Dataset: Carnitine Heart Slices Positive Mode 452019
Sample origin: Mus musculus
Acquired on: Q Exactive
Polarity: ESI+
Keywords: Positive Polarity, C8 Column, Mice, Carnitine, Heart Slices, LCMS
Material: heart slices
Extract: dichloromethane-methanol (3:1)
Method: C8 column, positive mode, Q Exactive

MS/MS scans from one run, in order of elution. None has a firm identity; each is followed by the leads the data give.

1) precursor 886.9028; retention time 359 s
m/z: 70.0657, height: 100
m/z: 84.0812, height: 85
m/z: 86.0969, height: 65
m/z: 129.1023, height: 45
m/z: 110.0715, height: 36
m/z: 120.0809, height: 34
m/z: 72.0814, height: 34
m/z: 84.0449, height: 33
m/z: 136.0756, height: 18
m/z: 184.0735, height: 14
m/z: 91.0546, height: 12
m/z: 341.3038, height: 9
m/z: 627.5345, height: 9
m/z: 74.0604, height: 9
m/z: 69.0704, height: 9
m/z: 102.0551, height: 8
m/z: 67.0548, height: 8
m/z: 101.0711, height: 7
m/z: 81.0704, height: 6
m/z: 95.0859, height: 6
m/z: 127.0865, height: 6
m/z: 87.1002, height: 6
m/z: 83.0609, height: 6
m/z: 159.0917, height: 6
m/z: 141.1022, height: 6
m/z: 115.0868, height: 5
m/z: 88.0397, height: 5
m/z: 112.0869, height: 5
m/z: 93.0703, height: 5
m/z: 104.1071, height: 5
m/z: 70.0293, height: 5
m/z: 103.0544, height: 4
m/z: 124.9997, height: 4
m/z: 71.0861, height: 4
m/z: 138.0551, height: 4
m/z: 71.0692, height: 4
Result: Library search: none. Formula: undetermined. Fragments with one fitting formula: 159.0917 C10H11N2+, 120.0809 C8H10N+, 115.0868 C5H11N2O+, 110.0715 C5H8N3+, 102.0551 C4H8NO2+, 101.0711 C4H9N2O+, 95.0859 C7H11+, 91.0546 C7H7+, 88.0397 C3H6NO2+, 86.0969 C5H12N+, 84.0812 C5H10N+, 84.0449 C4H6NO+, 83.0609 C4H7N2+, 81.0704 C6H9+, 74.0604 C3H8NO+, 72.0814 C4H10N+, 70.0657 C4H8N+, 69.0704 C5H9+, 67.0548 C5H7+.

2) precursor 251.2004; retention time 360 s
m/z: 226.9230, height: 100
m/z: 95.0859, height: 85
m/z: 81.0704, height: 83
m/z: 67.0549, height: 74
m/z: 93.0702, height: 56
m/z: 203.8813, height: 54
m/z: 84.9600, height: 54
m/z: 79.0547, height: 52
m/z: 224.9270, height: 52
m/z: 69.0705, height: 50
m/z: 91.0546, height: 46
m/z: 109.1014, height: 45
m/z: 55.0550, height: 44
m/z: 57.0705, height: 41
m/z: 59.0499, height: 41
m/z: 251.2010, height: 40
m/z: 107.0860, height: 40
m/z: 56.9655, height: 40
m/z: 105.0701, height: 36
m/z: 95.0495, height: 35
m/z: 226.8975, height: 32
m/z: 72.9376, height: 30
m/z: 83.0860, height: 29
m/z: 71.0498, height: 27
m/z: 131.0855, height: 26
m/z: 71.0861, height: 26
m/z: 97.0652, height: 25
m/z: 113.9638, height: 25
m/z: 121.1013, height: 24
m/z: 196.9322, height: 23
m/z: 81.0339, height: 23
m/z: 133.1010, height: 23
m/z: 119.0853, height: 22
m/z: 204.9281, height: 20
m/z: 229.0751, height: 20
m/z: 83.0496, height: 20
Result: Ion formula C16H27O2+; adduct and structure open. Estimated probability 1.00.
Peaks: 55.0550 = C4H7+; 57.0705 = C4H9+; 59.0499 = C3H7O+; 67.0549 = C5H7+; 69.0705 = C5H9+; 71.0498 = C4H7O+; 71.0861 = C5H11+; 79.0547 = C6H7+; 81.0339 = C5H5O+; 81.0704 = C6H9+; 83.0496 = C5H7O+; 83.0860 = C6H11+; 91.0546 = C7H7+; 93.0702 = C7H9+; 95.0495 = C6H7O+; 95.0859 = C7H11+; 97.0652 = C6H9O+; 105.0701 = C8H9+; 107.0860 = C8H11+; 109.1014 = C8H13+; 119.0853 = C9H11+; 121.1013 = C9H13+; 131.0855 = C10H11+; 133.1010 = C10H13+; 251.2010 = precursor
Ranked candidates for C16H26O2 [M+H]+: Sclareolide, CC1(C)CCCC2(C)C1CCC1(C)OC(=O)CC12 23%; 3E,8Z,11Z-Tetradecatrienyl acetate, CCC=CCC=CCCCC=CCCOC(C)=O 4%; something else 73%

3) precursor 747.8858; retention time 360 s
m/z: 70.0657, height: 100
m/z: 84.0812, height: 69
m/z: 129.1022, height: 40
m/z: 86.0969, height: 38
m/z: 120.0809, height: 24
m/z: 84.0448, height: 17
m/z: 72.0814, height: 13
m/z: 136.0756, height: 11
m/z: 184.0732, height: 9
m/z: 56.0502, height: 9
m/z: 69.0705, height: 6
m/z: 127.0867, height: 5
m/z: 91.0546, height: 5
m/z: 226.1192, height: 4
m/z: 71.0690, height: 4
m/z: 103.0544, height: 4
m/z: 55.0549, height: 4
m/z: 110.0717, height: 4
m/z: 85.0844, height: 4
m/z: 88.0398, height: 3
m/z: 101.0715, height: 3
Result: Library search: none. Formula: undetermined. Fragments with one fitting formula: 120.0809 C8H10N+, 86.0969 C5H12N+, 84.0812 C5H10N+, 84.0448 C4H6NO+, 72.0814 C4H10N+, 70.0657 C4H8N+, 69.0705 C5H9+, 56.0502 C3H6N+.

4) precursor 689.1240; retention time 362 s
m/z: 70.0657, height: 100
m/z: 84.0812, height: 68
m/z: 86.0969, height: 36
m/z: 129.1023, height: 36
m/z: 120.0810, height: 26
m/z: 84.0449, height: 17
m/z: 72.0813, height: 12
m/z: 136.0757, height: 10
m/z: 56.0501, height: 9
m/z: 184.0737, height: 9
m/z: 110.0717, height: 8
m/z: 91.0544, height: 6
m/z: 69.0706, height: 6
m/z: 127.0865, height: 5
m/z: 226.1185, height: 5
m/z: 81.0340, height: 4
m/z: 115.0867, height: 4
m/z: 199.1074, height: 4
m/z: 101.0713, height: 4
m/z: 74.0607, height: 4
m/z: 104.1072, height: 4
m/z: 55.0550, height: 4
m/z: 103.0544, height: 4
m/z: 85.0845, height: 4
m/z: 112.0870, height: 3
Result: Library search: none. Formula: undetermined. Fragments with one fitting formula: 120.0810 C8H10N+, 110.0717 C5H8N3+, 91.0544 C7H7+, 86.0969 C5H12N+, 84.0812 C5H10N+, 84.0449 C4H6NO+, 72.0813 C4H10N+, 70.0657 C4H8N+, 69.0706 C5H9+, 56.0501 C3H6N+.

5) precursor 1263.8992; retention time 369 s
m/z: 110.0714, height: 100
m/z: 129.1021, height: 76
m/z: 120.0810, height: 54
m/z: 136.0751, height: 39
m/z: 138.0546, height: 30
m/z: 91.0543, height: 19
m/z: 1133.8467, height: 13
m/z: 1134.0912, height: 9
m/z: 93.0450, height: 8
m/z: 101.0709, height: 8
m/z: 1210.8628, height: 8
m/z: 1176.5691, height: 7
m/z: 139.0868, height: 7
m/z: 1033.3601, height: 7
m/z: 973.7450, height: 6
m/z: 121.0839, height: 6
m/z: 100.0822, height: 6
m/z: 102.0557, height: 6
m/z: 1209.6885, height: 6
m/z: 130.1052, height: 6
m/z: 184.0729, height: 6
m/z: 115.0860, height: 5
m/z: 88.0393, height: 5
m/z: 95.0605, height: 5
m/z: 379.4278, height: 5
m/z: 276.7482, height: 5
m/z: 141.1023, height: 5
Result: Ion formula probably C64H119N12O13+. Class: Peptidomimetics. Estimated probability 0.60.
Peaks: 88.0393 = C3H6NO2+; 91.0543 = C7H7+; 93.0450 = C5H5N2+; 95.0605 = C5H7N2+; 101.0709 = C4H9N2O+; 102.0557 = C4H8NO2+; 110.0714 = C5H8N3+; 115.0860 = C5H11N2O+; 120.0810 = C8H10N+; 129.1021 = C6H13N2O+; 136.0751 = C8H10NO+; 138.0546 = C7H8NO2+; 139.0868 = C7H11N2O+; 141.1023 = C7H13N2O+; 184.0729 = C7H10N3O3+
Ranked candidates for C64H115N11O13 [M+NH4]+: CC=CCC(C)C(O)C1C(=O)NC(CC)C(=O)N(C)C(CC)C(=O)N(C)C(C(C)COC)C(=O)NC(C(C)C)C(=O)N(C)C(CC(C)C)C(=O)NC(C)C(=O)NC(C)C(=O)N(C)C(CC(C)C)C(=O)N(C)C(CC(C)C)C(=O)N(C)C(C(C)C)C(=O)N1C 15%; CC=CCC(C)C(O)C1C(=O)NC(CC)C(=O)N(C)CC(=O)N(C)C(CC(C)C)C(=O)NC(C(C)C)C(=O)N(C)C(CC(C)C)C(=O)NC(C)C(=O)NC(C)C(=O)N(C)C(CC(C)C)C(=O)N(C)C(CC(C)C)C(=O)N(C)C(C(C)C)(C(C)O)C(=O)N1C 6%; CC=CCC(C)C(O)C1C(=O)NC(CC)C(=O)N(C)C(C)C(=O)N(C)C(C(C)CCOC)C(=O)NC(C(C)C)C(=O)N(C)C(CC(C)C)C(=O)NC(C)C(=O)NC(C)C(=O)N(C)C(CC(C)C)C(=O)N(C)C(CC(C)C)C(=O)N(C)C(C(C)C)C(=O)N1C 5%; CCC1NC(=O)C(C(O)C(C)CC=CCCCO)N(C)C(=O)C(C(C)C)N(C)C(=O)C(CC(C)C)N(C)C(=O)C(CC(C)C)N(C)C(=O)C(C)NC(=O)C(C)NC(=O)C(CC(C)C)N(C)C(=O)C(C(C)C)NC(=O)C(CC(C)C)N(C)C(=O)CN(C)C1=O 5%; CC=CCC(C)C(O)C1C(=O)NC(CCC)C(=O)N(C)C(CO)C(=O)N(C)C(CC(C)C)C(=O)NC(C(C)C)C(=O)N(C)C(CC(C)C)C(=O)NC(C)C(=O)NC(C)C(=O)N(C)C(CC(C)C)C(=O)N(C)C(CC(C)C)C(=O)N(C)C(C(C)C)C(=O)N1C 4%; something else 65%

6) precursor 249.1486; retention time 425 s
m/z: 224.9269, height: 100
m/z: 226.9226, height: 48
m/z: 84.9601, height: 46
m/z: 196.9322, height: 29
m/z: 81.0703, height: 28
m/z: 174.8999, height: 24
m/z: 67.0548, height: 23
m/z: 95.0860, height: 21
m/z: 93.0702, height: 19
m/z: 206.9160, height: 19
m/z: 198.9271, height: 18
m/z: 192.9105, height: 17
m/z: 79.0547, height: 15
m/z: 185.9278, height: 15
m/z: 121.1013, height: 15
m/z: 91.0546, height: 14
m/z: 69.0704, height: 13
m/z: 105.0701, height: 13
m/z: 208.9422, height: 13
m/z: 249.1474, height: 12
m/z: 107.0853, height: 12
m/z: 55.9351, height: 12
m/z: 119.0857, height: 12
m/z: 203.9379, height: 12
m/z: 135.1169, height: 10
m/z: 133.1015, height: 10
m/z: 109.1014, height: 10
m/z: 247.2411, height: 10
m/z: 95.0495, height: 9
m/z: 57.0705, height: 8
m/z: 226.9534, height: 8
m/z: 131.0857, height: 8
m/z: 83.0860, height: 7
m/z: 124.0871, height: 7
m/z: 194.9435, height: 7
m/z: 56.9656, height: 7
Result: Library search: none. Formula: undetermined. Fragments with one fitting formula: 135.1169 C10H15+, 133.1015 C10H13+, 131.0857 C10H11+, 121.1013 C9H13+, 119.0857 C9H11+, 109.1014 C8H13+, 107.0853 C8H11+, 105.0701 C8H9+, 95.0860 C7H11+, 95.0495 C6H7O+, 93.0702 C7H9+, 91.0546 C7H7+, 83.0860 C6H11+, 81.0703 C6H9+, 79.0547 C6H7+, 69.0704 C5H9+, 67.0548 C5H7+, 57.0705 C4H9+.
